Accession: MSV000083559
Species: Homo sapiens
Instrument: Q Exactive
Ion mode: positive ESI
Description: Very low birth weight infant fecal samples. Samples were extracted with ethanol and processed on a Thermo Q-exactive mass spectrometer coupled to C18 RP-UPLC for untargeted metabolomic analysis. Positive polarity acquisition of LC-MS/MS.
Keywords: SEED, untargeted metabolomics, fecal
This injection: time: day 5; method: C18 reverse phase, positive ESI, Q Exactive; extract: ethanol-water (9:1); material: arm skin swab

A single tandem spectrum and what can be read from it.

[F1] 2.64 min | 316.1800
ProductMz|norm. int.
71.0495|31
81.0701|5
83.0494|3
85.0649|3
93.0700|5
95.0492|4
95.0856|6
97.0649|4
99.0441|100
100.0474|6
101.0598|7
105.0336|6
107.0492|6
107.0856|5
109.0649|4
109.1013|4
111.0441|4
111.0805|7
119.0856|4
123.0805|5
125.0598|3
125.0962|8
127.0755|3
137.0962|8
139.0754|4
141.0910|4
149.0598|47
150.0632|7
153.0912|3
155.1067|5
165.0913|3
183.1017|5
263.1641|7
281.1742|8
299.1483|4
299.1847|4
Low-mass fragments fit 107.0856 C8H11+, 95.0856 C7H11+, 93.0700 C7H9+, 81.0701 C6H9+.
